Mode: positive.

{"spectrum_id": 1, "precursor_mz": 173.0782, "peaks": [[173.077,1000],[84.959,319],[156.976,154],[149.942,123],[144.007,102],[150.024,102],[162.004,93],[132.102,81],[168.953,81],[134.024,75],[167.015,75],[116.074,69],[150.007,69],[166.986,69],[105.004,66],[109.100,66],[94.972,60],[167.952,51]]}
Reads as inorganic or metal-containing ion. A better scan would help confirm this. tR 40 s.

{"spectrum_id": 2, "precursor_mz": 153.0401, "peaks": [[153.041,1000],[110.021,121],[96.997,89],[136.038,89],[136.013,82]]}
Tentative composition C5H5N4O2+. A better scan would help confirm this. tR 30 s.

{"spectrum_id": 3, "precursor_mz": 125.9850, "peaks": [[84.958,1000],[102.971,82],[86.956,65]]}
Likely calcium adduct ion: CaC3H4NO2+. A better scan would help confirm this. tR 37 s.

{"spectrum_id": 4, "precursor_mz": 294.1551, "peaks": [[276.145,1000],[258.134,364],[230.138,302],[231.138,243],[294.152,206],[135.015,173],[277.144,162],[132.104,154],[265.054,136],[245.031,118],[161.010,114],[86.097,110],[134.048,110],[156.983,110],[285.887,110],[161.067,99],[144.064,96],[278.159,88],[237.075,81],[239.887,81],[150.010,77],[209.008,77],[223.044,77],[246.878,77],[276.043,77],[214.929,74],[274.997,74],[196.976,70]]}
Tentative composition C12H24NO7+. tR 36 s.
Assigned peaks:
- 86.097 C5H12N+
- 144.064 C6H10NO3+
- 230.138 C11H20NO4+ loss of CH2O2 + H2O
- 258.134 C12H20NO5+ loss of 2 H2O
- 276.145 C12H22NO6+ loss of H2O
- 294.152 C12H24NO7+ precursor

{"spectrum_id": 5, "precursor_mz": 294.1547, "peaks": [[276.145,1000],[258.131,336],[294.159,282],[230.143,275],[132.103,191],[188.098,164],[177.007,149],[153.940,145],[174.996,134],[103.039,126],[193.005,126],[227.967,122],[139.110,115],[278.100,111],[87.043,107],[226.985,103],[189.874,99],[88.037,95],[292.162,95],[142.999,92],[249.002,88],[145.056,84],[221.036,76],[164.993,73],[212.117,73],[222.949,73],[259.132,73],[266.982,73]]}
Tentative composition C12H24NO7+. tR 35 s.
Assigned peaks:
- 87.043 C4H7O2+
- 103.039 C4H7O3+
- 132.103 C6H14NO2+
- 142.999 C5H3O5+
- 258.131 C12H20NO5+ loss of 2 H2O
- 276.145 C12H22NO6+ loss of H2O

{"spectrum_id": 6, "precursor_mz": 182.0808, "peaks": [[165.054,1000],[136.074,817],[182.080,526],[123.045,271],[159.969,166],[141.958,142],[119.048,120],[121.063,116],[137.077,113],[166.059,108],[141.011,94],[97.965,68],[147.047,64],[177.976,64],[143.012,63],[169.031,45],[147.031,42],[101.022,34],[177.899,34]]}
Neutral losses: NH3 to 165.054, CH2O2 to 136.074. Formula candidates: C9H12NO3+ (score 0.95, explains 50%). The first would be C9H11NO3 as [M+H]+. If C9H12NO3+: fragment formulas: 165.054 C9H9O3+, 136.074 C8H10NO+, 123.045 C7H7O2+, 121.063 C8H9O+, 119.048 C8H7O+. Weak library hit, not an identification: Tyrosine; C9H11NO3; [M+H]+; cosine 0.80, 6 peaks. tR 25 s.

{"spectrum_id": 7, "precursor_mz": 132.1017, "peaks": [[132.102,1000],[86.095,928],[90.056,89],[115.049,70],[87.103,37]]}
Tentatively Leucine, CC(C)CC(N)C(=O)O or a related isomer (C6H13NO2, [M+H]+). Likely class: Carboxylic acids and derivatives. tR 24 s.
Structure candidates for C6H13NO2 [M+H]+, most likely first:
- 0.62 Leucine, CC(C)CC(N)C(=O)O
- 0.05 Isoleucine, CCC(C)C(N)C(=O)O
- 0.33 not listed
Assigned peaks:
- 86.095 C5H12N+ loss of CH2O2
- 90.056 C3H8NO2+ loss of C3H6
- 132.102 C6H14NO2+ precursor

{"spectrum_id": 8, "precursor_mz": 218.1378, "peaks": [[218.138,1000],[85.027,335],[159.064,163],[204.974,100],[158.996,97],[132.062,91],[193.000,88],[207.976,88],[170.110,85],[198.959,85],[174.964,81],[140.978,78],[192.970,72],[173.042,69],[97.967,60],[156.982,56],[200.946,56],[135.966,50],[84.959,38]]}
Tentative composition C10H20NO4+. tR 32 s.

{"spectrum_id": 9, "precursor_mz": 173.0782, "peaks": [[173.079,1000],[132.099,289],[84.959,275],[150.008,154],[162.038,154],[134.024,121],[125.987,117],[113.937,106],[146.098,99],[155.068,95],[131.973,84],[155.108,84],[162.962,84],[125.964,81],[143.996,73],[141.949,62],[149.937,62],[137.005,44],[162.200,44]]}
Reads as inorganic or metal-containing ion. A better scan would help confirm this. tR 38 s.

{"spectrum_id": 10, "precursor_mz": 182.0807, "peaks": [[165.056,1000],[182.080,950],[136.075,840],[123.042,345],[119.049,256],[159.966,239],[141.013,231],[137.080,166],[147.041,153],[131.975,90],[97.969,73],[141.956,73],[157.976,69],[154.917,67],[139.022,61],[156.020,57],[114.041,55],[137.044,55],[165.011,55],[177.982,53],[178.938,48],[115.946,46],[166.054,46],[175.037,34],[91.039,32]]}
Best structure, with high confidence: Tyrosine, NC(Cc1ccc(O)cc1)C(=O)O (C9H11NO3, [M+H]+). A better scan would help confirm this. tR 26 s.
Structure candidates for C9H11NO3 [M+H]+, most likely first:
- 0.91 Tyrosine, NC(Cc1ccc(O)cc1)C(=O)O
- 0.09 not listed
Assigned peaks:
- 119.049 C8H7O+ loss of CH5NO2
- 136.075 C8H10NO+ tyrosine immonium
- 165.056 C9H9O3+ loss of NH3
- 182.080 C9H12NO3+ precursor

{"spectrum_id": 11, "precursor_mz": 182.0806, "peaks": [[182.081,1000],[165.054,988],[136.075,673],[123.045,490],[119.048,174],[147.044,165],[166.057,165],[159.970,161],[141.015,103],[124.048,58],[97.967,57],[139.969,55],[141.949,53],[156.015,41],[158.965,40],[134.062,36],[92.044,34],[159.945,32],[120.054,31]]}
Likely Tyrosine, NC(Cc1ccc(O)cc1)C(=O)O (C9H11NO3, [M+H]+). Likely class: Carboxylic acids and derivatives. A better scan would help confirm this. tR 23 s.
Structure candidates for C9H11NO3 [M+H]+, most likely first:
- 0.88 Tyrosine, NC(Cc1ccc(O)cc1)C(=O)O
- 0.12 not listed
Assigned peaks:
- 119.048 C8H7O+ loss of CH5NO2
- 123.045 C7H7O2+ loss of C2H5NO
- 136.075 C8H10NO+ tyrosine immonium
- 147.044 C9H7O2+ loss of H2O + NH3
- 165.054 C9H9O3+ loss of NH3
- 182.081 C9H12NO3+ precursor

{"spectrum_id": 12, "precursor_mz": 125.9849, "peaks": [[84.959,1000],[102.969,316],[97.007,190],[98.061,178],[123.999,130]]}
Likely calcium adduct ion: CaC3H4NO2+. A better scan would help confirm this. tR 39 s.

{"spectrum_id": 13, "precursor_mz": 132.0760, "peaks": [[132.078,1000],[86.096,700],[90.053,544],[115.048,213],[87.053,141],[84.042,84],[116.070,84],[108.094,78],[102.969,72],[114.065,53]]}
Composition C4H10N3O2+; not identified further. A better scan would help confirm this. tR 23 s.

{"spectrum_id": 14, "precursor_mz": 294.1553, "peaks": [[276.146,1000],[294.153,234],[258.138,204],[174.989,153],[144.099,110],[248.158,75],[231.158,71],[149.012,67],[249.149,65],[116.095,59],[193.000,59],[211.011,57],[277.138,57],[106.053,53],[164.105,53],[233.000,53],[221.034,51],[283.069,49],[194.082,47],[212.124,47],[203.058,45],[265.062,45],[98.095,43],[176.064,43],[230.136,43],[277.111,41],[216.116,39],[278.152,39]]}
Composition C12H24NO7+; not identified further. A better scan would help confirm this. tR 34 s.

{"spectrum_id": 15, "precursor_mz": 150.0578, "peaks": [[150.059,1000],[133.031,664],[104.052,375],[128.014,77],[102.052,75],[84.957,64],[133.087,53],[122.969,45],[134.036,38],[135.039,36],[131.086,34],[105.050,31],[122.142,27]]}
Likely Methionine, CSCCC(N)C(=O)O (C5H11NO2S, [M+H]+). Likely class: Carboxylic acids and derivatives. A better scan would help confirm this. tR 23 s.
Structure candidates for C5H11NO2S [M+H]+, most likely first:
- 0.77 Methionine, CSCCC(N)C(=O)O
- 0.23 not listed
Assigned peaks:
- 104.052 C4H10NS+ loss of CH2O2
- 133.031 C5H9O2S+ loss of NH3
- 150.059 C5H12NO2S+ precursor

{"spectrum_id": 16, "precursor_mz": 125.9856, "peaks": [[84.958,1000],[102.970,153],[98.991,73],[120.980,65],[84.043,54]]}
Likely calcium adduct ion: CaC3H4NO2+. tR 36 s.

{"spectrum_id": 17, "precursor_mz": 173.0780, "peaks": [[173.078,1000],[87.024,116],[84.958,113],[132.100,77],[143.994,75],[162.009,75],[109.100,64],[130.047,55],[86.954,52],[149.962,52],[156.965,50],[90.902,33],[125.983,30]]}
Reads as inorganic or metal-containing ion. A better scan would help confirm this. tR 33 s.

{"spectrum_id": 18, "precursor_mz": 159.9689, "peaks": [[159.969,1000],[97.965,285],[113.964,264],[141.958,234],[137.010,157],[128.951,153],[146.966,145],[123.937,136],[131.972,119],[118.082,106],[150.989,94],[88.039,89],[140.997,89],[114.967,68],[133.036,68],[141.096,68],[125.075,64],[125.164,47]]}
Tentative composition C4H2NO4S+. A better scan would help confirm this. tR 35 s.

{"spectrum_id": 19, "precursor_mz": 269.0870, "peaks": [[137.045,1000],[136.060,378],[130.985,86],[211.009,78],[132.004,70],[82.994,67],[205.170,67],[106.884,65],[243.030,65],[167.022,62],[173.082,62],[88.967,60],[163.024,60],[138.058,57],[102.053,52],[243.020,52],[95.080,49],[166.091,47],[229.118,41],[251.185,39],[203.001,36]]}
Tentative composition C10H13N4O5+. tR 39 s.
Structure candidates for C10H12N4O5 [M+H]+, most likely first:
- 0.29 Allopurinol riboside, OCC1OC(n2ncc3c(O)ncnc32)C(O)C1O
- 0.71 not listed
Assigned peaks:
- 136.060 C4H10NO4+
- 173.082 C9H9N4+ loss of CH4O5

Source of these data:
Organism: Mus musculus
Acquired on: maXis
Study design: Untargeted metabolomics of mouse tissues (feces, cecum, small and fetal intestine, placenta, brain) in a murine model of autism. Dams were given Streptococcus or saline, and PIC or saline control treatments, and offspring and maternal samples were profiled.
Study: CalTech murine model autism study
